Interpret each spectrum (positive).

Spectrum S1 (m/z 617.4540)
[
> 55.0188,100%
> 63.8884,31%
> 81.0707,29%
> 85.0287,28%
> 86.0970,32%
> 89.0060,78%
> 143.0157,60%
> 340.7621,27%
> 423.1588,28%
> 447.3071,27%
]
Fragments with one fitting formula: 86.0970 C5H12N+, 85.0287 C4H5O2+. No confident formula. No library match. Elutes at 23.5 min.

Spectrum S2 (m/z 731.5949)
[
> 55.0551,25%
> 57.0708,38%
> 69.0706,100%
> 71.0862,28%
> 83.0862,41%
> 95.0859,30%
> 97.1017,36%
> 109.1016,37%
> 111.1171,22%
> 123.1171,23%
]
Fragments with one fitting formula: 123.1171 C9H15+, 111.1171 C8H15+, 109.1016 C8H13+, 97.1017 C7H13+, 95.0859 C7H11+, 83.0862 C6H11+, 71.0862 C5H11+, 69.0706 C5H9+. No confident formula. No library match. Elutes at 23.6 min.

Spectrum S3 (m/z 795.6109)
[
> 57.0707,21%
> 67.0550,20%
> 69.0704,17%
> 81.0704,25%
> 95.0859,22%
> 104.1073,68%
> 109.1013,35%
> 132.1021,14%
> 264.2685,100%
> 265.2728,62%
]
Fragments with one fitting formula: 132.1021 C6H14NO2+, 109.1013 C8H13+, 104.1073 C5H14NO+, 95.0859 C7H11+, 81.0704 C6H9+, 69.0704 C5H9+, 67.0550 C5H7+. No confident formula. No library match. Elutes at 23.6 min.

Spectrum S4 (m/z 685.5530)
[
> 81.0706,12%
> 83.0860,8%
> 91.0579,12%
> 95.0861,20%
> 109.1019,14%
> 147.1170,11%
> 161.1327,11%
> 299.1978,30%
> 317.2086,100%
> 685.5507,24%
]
Tentative composition C45H74NaO3+. Elutes at 23.6 min.

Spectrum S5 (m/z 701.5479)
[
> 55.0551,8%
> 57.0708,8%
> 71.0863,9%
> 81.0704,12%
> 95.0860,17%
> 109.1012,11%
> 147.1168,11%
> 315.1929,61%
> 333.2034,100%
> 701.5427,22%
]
Fragments with one fitting formula: 109.1012 C8H13+, 95.0860 C7H11+, 81.0704 C6H9+. No confident formula. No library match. Elutes at 23.7 min.

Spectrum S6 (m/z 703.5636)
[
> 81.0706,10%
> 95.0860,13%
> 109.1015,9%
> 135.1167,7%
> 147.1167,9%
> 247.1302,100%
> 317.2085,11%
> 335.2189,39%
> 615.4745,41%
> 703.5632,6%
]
Tentative composition C45H76NaO4+. Elutes at 23.8 min.

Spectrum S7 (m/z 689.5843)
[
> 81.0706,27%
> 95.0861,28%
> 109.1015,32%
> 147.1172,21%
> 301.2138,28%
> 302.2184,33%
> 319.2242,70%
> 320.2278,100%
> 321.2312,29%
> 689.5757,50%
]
Fragments with one fitting formula: 147.1172 C11H15+, 109.1015 C8H13+, 95.0861 C7H11+, 81.0706 C6H9+. No confident formula. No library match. Elutes at 23.9 min.

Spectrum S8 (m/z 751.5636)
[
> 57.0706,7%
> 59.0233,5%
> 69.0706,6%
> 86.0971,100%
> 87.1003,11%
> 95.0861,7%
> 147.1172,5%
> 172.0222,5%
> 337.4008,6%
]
Fragments with one fitting formula: 147.1172 C11H15+, 95.0861 C7H11+, 86.0971 C5H12N+, 69.0706 C5H9+. No confident formula. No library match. Elutes at 23.9 min.

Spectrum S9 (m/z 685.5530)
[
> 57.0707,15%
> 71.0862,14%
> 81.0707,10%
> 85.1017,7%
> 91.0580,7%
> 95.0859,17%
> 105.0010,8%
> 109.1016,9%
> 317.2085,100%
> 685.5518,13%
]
Tentative composition C45H74NaO3+. Elutes at 24.0 min.

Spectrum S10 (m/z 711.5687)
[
> 81.0705,23% C6H9+
> 83.0862,21% C6H11+
> 95.0861,25% C7H11+
> 109.1017,21% C8H13+
> 135.1170,17% C10H15+
> 147.1166,34% C11H15+
> 161.1330,23% C12H17+
> 325.2134,38%
> 343.2247,100%
> 711.5659,24% precursor
]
Tentative composition C47H76NaO3+. Estimated probability 0.56. Elutes at 24.0 min.

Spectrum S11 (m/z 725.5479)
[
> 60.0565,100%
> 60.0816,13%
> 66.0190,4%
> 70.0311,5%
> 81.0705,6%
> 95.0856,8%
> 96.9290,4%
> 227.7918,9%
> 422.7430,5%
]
Fragments with one fitting formula: 95.0856 C7H11+, 81.0705 C6H9+. No confident formula. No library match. Elutes at 24.0 min.

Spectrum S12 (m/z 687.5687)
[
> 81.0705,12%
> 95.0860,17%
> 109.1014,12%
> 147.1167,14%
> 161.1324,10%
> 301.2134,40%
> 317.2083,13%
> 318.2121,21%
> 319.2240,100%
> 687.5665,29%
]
Likely formula C45H76O3 ([M+Na]+, ion C45H76NaO3+). Elutes at 24.0 min.

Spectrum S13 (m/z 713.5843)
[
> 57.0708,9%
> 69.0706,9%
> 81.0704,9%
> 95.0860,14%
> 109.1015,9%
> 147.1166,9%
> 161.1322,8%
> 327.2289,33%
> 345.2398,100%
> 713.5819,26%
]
Fragments with one fitting formula: 109.1015 C8H13+, 95.0860 C7H11+, 81.0704 C6H9+, 69.0706 C5H9+. No confident formula. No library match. Elutes at 24.3 min.

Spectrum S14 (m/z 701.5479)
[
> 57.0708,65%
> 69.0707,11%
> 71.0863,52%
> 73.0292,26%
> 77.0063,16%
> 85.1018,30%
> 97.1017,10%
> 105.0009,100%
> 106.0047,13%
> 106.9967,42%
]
Fragments with one fitting formula: 97.1017 C7H13+, 85.1018 C6H13+, 73.0292 C3H5O2+, 71.0863 C5H11+. No confident formula. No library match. Elutes at 24.4 min.

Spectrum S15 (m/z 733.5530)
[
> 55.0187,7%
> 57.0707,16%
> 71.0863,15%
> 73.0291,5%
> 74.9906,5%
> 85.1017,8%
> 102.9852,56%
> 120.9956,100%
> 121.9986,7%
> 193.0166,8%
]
Fragments with one fitting formula: 85.1017 C6H13+, 73.0291 C3H5O2+. No confident formula. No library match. Elutes at 24.4 min.

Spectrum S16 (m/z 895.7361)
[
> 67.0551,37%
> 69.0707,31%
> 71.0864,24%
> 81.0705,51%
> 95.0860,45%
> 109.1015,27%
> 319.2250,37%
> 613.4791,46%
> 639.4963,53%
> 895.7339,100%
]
Fragments with one fitting formula: 109.1015 C8H13+, 95.0860 C7H11+, 81.0705 C6H9+. No confident formula. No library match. Elutes at 24.4 min.

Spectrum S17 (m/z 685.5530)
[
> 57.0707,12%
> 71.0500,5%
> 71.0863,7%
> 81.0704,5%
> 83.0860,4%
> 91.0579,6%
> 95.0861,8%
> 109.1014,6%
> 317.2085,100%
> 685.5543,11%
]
Tentative composition C45H74NaO3+. Elutes at 24.4 min.

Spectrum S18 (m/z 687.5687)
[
> 81.0703,18% C6H9+
> 83.0860,12% C6H11+
> 95.0860,22% C7H11+
> 105.0701,11% C8H9+
> 109.1015,11% C8H13+
> 135.1169,10% C10H15+
> 147.1170,17% C11H15+
> 161.1329,12% C12H17+
> 317.2081,10%
> 319.2234,100%
]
Tentative composition C45H76NaO3+. Likely class: Steroids and steroid derivatives. Estimated probability 0.81. Elutes at 24.5 min.

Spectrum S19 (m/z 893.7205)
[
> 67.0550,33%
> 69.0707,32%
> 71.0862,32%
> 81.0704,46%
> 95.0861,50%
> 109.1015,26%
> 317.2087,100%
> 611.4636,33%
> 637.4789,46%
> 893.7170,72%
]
Fragments with one fitting formula: 109.1015 C8H13+, 95.0861 C7H11+, 81.0704 C6H9+, 71.0862 C5H11+. No confident formula. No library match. Elutes at 24.5 min.

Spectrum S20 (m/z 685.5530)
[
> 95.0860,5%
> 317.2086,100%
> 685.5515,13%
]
Tentative composition C45H74NaO3+. Elutes at 25.0 min.

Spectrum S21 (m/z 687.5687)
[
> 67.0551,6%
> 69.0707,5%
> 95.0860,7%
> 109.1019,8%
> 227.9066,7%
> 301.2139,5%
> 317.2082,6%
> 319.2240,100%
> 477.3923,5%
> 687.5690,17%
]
Tentative composition C45H76NaO3+. A better scan would help confirm this. Elutes at 25.1 min.

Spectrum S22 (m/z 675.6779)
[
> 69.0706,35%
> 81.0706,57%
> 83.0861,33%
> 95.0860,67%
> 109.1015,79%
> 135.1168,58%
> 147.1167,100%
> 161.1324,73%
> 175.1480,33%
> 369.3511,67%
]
Fragments with one fitting formula: 109.1015 C8H13+, 95.0860 C7H11+, 83.0861 C6H11+, 81.0706 C6H9+, 69.0706 C5H9+. No confident formula. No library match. Elutes at 25.6 min.

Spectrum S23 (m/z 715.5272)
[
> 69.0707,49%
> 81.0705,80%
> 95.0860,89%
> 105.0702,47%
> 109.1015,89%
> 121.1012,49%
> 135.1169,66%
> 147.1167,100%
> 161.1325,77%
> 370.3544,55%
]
Fragments with one fitting formula: 121.1012 C9H13+, 109.1015 C8H13+, 105.0702 C8H9+, 95.0860 C7H11+, 81.0705 C6H9+. No confident formula. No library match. Elutes at 25.8 min.

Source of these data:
Species: Homo sapiens
Acquired on: Q Exactive Plus
Material: blood plasma
Extract: MTBE/methanol
Project: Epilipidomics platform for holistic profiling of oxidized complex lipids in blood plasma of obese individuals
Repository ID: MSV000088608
